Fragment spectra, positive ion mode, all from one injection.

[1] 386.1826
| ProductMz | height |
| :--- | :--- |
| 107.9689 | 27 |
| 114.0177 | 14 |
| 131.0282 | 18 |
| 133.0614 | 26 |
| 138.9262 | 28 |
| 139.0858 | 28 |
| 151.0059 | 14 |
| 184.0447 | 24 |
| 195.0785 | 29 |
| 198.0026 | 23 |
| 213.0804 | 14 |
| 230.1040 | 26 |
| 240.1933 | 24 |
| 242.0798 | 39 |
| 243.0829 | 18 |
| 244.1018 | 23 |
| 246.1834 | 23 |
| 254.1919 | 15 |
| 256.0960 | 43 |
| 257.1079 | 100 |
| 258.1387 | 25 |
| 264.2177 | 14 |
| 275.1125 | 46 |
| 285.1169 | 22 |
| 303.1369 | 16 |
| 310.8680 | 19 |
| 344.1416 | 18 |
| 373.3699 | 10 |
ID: Composition C24H24N3O2+; not identified further. This scan alone may not settle the call. Much of the strong signal is not assigned to this ion. Retention time: 5.8 min.

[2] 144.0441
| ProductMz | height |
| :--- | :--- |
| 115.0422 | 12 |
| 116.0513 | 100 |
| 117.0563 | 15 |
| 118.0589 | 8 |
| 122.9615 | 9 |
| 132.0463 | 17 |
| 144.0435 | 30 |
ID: Ion formula probably C9H6NO+. May be an in-source fragment. (p = 0.74). Retention time: 5.3 min.
Assigned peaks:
- 116.0513: C8H6N+ loss of CO
- 144.0435: precursor

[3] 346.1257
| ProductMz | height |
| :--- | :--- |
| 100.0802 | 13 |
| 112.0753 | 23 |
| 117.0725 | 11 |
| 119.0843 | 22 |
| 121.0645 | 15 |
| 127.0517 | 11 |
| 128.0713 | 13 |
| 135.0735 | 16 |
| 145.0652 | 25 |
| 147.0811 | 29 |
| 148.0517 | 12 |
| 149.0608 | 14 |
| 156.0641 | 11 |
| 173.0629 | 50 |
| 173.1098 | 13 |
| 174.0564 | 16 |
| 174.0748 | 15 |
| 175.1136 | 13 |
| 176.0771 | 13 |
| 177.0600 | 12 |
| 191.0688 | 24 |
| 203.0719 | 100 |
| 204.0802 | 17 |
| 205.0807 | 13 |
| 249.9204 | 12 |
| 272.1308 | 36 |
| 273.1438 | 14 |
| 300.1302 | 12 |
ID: Likely 1-{[(4-ethyl-2-oxo-2H-chromen-7-yl)oxy]acetyl}-proline, CCc1cc(=O)oc2cc(OCC(=O)N3CCCC3C(=O)O)ccc12 or a close isomer (C18H19NO6, [M+H]+). Likely class: Carboxylic acids and derivatives. (p = 0.74). Retention time: 4.0 min.
Possible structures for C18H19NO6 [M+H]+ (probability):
- 1-{[(4-ethyl-2-oxo-2H-chromen-7-yl)oxy]acetyl}-proline, CCc1cc(=O)oc2cc(OCC(=O)N3CCCC3C(=O)O)ccc12: 0.47
- other: 0.53
Assigned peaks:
- 112.0753: C6H10NO+
- 119.0843: C9H11+
- 121.0645: C8H9O+
- 128.0713: C6H10NO2+
- 145.0652: C10H9O+
- 147.0811: C10H11O+
- 149.0608: C9H9O2+
- 156.0641: C7H10NO3+
- 174.0564: C10H8NO2+
- 174.0748: C7H12NO4+
- 175.1136: C12H15O+
- 191.0688: C11H11O3+
- 203.0719: C12H11O3+
- 204.0802: C15H10N+
- 272.1308: C16H18NO3+ loss of C2H2O3

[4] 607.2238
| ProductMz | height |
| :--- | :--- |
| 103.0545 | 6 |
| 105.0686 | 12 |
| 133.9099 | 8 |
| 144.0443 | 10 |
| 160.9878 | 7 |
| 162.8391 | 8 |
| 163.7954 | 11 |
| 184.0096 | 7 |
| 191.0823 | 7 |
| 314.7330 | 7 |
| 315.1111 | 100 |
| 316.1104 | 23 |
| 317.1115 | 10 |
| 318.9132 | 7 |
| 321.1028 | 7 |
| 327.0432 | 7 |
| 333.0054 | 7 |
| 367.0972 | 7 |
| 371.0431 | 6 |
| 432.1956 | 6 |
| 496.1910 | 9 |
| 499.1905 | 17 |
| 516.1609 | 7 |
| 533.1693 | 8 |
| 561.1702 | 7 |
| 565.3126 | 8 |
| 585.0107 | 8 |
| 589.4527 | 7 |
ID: Likely 2-(1H-indol-3-yl)-2-oxo-N-[(1R)-1-phenylethyl]acetamide, CC(NC(=O)C(=O)c1c[nH]c2ccccc12)c1ccccc1 or a close isomer (C18H16N2O2, [2M+Na]+). Likely class: Indoles and derivatives. This ion alone may not settle the call. (p = 0.89). Retention time: 5.3 min.
Assigned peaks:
- 103.0545: C8H7+
- 144.0443: C9H6NO+
- 516.1609: C34H23NNaO3+ loss of C2H9N3O

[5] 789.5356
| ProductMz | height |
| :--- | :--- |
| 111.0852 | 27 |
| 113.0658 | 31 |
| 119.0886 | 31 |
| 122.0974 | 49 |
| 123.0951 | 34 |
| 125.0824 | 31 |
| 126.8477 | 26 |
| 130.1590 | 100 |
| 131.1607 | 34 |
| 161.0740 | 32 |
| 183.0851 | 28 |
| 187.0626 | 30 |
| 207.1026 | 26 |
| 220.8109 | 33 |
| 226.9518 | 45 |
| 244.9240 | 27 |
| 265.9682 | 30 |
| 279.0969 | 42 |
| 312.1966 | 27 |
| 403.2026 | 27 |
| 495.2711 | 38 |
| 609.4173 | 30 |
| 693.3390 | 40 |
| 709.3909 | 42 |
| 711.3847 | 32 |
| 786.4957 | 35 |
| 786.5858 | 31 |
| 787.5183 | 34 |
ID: Small ions: 130.1590 C8H20N+, 122.0974 C8H12N+. Retention time: 8.6 min.

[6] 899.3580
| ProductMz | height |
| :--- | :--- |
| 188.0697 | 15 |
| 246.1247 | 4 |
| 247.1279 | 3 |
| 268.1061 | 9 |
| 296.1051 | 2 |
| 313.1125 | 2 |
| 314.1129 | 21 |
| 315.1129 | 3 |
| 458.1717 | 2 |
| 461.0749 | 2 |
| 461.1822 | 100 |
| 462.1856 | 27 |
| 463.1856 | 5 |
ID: Ion formula probably C46H52N8NaO10+. This ion alone may not settle the call. (p = 0.59). Retention time: 4.3 min.

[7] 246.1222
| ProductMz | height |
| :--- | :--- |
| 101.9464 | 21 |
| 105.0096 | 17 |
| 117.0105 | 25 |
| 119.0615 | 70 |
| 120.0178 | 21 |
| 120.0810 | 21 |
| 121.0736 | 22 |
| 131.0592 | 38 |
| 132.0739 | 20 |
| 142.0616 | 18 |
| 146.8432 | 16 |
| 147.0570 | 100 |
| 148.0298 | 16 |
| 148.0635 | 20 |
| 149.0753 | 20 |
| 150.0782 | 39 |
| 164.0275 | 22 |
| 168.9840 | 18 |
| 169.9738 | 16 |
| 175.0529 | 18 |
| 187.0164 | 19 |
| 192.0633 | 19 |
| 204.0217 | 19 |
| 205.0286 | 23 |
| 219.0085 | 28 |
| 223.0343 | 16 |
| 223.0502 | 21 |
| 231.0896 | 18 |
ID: Tentative formulas, best first: C13H16N3O2+ (51% of fragment height). Retention time: 4.4 min.

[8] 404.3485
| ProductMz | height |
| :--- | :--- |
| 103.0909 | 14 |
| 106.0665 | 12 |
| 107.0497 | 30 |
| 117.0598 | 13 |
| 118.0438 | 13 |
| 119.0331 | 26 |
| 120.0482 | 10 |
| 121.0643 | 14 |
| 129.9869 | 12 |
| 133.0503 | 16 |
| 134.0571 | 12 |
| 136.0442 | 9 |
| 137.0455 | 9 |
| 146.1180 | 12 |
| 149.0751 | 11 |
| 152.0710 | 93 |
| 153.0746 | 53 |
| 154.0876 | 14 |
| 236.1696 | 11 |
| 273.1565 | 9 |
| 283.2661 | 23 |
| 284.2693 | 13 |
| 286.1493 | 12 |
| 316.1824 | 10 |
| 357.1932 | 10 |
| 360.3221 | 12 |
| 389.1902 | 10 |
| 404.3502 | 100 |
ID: Tentative formulas, best first: C21H46N3O4+ (76% of fragment height). Retention time: 8.8 min.

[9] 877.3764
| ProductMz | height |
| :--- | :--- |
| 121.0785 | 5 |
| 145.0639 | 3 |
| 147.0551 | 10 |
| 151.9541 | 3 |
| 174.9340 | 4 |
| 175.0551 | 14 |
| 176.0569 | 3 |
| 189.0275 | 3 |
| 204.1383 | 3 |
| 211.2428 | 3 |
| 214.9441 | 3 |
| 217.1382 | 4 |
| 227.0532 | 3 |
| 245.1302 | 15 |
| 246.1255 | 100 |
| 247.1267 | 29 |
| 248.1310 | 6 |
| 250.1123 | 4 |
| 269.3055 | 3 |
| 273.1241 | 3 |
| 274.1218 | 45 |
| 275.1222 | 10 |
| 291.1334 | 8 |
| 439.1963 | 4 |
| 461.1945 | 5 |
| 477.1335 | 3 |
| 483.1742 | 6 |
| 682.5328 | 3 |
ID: Ion formula probably C46H53N8O10+. This ion alone may not settle the call. (p = 0.54). Retention time: 4.4 min.
Assigned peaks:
- 147.0551: C8H7N2O+
- 246.1255: C13H16N3O2+

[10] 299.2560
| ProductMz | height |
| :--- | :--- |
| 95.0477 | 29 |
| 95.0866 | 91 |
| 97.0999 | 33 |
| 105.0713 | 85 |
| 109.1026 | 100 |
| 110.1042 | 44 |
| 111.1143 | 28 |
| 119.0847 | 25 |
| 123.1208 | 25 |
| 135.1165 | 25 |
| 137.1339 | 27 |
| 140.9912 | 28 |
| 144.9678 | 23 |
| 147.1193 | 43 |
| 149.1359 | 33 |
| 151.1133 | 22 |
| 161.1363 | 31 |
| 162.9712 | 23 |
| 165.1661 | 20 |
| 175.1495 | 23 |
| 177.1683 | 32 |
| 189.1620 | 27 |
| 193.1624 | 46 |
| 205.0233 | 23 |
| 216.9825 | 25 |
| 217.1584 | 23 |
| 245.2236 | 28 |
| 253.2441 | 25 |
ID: Precursor loses 3 H2O to 245.2236. Small ions: 165.1661 C12H21+, 137.1339 C10H17+, 109.1026 C8H13+, 97.0999 C7H13+, 95.0866 C7H11+. Tentative formulas, best first: C18H35O3+ (41% of fragment height). Retention time: 6.8 min.

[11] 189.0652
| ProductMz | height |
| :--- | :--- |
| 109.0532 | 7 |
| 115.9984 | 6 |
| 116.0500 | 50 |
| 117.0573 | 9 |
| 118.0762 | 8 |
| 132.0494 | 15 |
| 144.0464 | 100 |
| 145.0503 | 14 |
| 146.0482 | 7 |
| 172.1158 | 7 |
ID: Ion C10H9N2O2+, likely [M+H]+ of C10H8N2O2; structure open. (p = 0.73). Retention time: 5.3 min.
Assigned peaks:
- 116.0500: C8H6N+ loss of C2H3NO2
- 144.0464: C9H6NO+ loss of CH3NO

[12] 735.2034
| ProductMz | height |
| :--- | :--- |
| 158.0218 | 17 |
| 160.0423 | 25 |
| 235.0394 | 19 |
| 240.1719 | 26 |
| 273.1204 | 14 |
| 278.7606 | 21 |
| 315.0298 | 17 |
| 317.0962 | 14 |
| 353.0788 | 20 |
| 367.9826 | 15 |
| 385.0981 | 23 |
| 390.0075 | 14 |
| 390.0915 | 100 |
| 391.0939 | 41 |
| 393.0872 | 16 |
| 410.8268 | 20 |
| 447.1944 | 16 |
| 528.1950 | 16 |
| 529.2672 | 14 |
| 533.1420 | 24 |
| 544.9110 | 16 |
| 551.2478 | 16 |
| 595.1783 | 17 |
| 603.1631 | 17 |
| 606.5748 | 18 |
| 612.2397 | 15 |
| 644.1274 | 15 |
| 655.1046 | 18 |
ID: Precursor loses C5H8O4 to 603.1631. Tentative formulas, best first: C41H35O13+ (72% of fragment height). Retention time: 4.1 min.

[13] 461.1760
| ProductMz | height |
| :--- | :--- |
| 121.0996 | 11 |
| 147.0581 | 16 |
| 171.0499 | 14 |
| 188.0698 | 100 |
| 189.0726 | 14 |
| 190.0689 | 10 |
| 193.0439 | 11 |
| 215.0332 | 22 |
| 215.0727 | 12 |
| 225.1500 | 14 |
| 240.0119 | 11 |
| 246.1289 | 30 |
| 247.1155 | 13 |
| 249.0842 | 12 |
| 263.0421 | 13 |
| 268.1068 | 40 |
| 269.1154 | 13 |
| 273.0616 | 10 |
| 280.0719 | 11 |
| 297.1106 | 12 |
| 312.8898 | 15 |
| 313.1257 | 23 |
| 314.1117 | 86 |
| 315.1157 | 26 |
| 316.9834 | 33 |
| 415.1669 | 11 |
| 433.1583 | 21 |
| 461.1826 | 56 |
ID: [M+Na]+ of C23H26N4O5; a weak lead is CC(C)C(NC(=O)N1CC(=O)Nc2ccccc21)C(=O)NC(Cc1ccccc1)C(=O)O or something close to it. (p = 0.56). Retention time: 4.3 min.
Possible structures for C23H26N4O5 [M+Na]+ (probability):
- CC(C)C(NC(=O)N1CC(=O)Nc2ccccc21)C(=O)NC(Cc1ccccc1)C(=O)O: 0.45
- other: 0.55
Assigned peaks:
- 190.0689: C5H13NNaO5+
- 215.0727: C13H11O3+
- 225.1500: C13H21O3+
- 247.1155: C10H16N4NaO2+
- 249.0842: C10H14N2NaO4+
- 461.1826: precursor

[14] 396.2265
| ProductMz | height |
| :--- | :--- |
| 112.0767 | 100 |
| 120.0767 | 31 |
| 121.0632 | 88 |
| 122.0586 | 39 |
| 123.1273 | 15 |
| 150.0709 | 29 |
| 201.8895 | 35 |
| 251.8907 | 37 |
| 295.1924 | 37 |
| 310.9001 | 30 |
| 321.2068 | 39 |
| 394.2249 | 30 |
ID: Ion C23H30N3O3+, likely [M+H]+ of C23H29N3O3; structure open. (p = 0.76). Retention time: 3.9 min.
Possible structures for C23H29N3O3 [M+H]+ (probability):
- COc1ccc(CNC(=O)C(Cc2ccccc2)NC(=O)C2CCNCC2)cc1: 0.13
- COc1ccc(CNC(=O)C2CCN(C(=O)C(N)Cc3ccccc3)CC2)cc1: 0.07
- other: 0.80
Assigned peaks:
- 112.0767: C6H10NO+
- 120.0767: C3H10N3O2+
- 122.0586: C7H8NO+

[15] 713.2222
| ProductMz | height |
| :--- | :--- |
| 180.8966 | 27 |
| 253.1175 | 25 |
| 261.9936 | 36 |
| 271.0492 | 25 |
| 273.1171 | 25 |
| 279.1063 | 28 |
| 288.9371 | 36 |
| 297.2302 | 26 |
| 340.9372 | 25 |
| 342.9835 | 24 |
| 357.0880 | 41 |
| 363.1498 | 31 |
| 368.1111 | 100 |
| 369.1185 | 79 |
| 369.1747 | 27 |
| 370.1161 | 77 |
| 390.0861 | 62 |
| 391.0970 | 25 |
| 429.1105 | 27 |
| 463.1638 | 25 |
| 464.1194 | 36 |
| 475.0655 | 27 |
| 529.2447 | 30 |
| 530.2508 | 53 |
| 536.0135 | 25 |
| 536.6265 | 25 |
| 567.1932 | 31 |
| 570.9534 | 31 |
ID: Ion formula probably C36H38N2NaO12+. This ion alone may not settle the call. (p = 0.60). Retention time: 4.1 min.
Assigned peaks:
- 273.1171: C9H21O9+

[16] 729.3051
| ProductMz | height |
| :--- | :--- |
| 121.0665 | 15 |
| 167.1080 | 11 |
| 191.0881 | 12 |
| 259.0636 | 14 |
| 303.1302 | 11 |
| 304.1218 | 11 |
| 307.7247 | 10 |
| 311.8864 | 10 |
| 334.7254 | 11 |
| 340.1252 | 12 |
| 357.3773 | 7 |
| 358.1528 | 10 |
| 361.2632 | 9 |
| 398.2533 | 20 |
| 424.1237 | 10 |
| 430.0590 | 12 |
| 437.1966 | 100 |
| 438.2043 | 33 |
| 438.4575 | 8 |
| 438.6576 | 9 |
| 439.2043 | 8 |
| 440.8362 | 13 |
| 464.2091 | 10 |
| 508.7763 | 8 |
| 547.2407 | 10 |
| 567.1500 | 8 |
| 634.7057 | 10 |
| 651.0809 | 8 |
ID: Tentative formulas, best first: C40H45N2O11+ (79% of fragment height). Retention time: 5.4 min.

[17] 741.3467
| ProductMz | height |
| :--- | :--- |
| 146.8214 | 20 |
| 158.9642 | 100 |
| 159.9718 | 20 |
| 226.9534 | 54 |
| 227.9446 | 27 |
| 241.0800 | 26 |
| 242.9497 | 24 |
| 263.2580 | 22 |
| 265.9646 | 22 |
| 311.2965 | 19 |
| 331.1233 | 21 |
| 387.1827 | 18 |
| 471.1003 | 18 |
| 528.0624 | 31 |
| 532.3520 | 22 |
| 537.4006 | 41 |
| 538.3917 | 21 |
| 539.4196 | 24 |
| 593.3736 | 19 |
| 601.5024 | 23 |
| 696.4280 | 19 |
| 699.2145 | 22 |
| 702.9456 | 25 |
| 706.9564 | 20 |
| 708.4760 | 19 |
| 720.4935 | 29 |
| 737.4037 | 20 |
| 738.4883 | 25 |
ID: No annotation. Retention time: 9.1 min.

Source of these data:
Acquired on: maXis
Run type: standard
Material: natural product library compound MLS001140519
Method: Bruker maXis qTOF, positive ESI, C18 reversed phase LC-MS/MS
Dataset: NIH Natural Products Library
Accession: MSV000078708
